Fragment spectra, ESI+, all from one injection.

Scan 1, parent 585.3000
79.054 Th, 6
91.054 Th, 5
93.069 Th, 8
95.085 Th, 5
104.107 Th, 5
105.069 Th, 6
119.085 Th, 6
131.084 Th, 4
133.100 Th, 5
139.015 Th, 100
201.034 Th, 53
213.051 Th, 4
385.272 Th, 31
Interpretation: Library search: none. No confident formula. Small ions: 133.100 C10H13+, 119.085 C9H11+, 105.069 C8H9+, 95.085 C7H11+, 93.069 C7H9+, 91.054 C7H7+, 79.054 C6H7+. tR 538 s.

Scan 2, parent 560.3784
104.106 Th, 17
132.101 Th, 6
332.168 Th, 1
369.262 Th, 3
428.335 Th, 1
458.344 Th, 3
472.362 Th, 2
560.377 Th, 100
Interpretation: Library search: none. Tentative formulas, best first: C29H54NO9+, score 0.83. Under C29H54NO9+: fragment formulas: 472.362 C26H50NO6+, 458.344 C25H48NO6+, 428.335 C24H46NO5+, 369.262 C21H37O5+, 132.101 C6H14NO2+, 104.106 C5H14NO+. tR 550 s.

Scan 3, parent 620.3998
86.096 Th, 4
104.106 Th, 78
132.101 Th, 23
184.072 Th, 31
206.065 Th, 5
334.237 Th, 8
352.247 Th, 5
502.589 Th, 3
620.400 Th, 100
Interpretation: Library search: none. No confident formula. Small ions: 132.101 C6H14NO2+, 104.106 C5H14NO+, 86.096 C5H12N+. Possible markers: 104.106 (choline). tR 528 s.

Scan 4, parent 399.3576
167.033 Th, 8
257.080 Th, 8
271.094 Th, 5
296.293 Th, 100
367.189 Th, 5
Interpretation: [M+H]+ of C23H46N2O3; probably pendecamaine, CCCCCCCCCCCCCCCC(=O)NCCC[N+](C)(C)CC(=O)[O-] or a near isomer. Class: Carboxylic acids and derivatives. (p = 0.79). tR 549 s.
Peaks: m/z 296.293 C19H38NO+
Possible structures for C23H46N2O3 [M+H]+ (probability): pendecamaine, CCCCCCCCCCCCCCCC(=O)NCCC[N+](C)(C)CC(=O)[O-]: 0.79 | not listed: 0.21

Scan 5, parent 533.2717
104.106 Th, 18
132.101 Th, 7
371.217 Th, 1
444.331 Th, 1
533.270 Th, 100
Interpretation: Tentative composition C27H42NaO9+. A better scan would help confirm this. tR 522 s.

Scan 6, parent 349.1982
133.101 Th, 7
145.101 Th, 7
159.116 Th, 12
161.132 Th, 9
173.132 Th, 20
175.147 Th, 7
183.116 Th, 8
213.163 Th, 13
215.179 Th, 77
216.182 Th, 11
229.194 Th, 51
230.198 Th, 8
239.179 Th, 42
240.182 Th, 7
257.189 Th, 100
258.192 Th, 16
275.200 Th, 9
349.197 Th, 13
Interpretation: Tentative composition C18H30NaO5+. Another ion of the same compound would help confirm this. (p = 0.68). tR 521 s.
Peaks: m/z 349.197 C18H30NaO5+ precursor | m/z 275.200 C18H27O2+ loss of H3NaO3 | m/z 257.189 C18H25O+ loss of H5NaO4 | m/z 229.194 C17H25+ | m/z 215.179 C16H23+ | m/z 213.163 C16H21+ | m/z 183.116 C14H15+ | m/z 175.147 C13H19+ | m/z 173.132 C13H17+ | m/z 161.132 C12H17+ | m/z 159.116 C12H15+ | m/z 145.101 C11H13+ | m/z 133.101 C10H13+

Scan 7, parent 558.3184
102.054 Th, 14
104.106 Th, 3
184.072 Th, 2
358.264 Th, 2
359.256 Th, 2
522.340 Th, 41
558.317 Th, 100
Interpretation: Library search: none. No confident formula. Neutral losses: HCl to 522.340. Small ions: 104.106 C5H14NO+, 102.054 C4H8NO2+. tR 526 s.

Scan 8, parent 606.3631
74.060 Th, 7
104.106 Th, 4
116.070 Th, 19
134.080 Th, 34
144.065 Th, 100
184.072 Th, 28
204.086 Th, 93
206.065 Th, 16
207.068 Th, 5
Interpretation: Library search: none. Tentative formulas, best first: C33H52NO9+, score 0.82. Under C33H52NO9+: fragments: 206.065 C7H12NO6+, 204.086 C8H14NO5+. tR 540 s.

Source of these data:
Source given for the study: environmental samples
Acquired on: LTQ Orbitrap Elite
Sample: latitude and longitude as deposited: 32.58 N, 117.14 W; material: seawater or river water; extract: PPL solid-phase extraction; setting: pier ocean water; site: Imperial Beach; method: LC-MS/MS positive mode, LTQ Orbitrap Elite
Dataset: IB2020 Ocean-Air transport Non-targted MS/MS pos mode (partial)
